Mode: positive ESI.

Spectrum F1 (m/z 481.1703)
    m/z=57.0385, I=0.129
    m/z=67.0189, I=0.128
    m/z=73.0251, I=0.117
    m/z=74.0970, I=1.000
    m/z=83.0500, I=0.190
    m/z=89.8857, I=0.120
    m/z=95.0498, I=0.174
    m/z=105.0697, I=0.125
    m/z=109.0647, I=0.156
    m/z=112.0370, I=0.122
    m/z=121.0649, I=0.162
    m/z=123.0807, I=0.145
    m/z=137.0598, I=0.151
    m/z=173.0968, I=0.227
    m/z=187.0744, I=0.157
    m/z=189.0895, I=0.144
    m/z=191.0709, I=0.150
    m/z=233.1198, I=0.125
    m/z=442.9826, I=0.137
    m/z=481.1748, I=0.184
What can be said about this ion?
Fragments with one fitting formula: 123.0807 C8H11O+, 121.0649 C8H9O+, 95.0498 C6H7O+, 74.0970 C4H12N+. Formula: undetermined. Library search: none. Eluted at 3.9 min.

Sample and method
Source given for the study: environmental samples
Mass spectrometer: Q Exactive HF
Preparation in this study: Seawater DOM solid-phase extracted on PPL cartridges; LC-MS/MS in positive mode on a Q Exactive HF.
Sample metadata: material: seawater dissolved organic matter; setting: incubation experiment E2; method: LC-MS/MS positive mode, Q Exactive HF; extract: PPL solid-phase extraction
Project: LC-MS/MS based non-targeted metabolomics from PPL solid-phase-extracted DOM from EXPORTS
Keywords: DOM, LC-MS/MS
Accession: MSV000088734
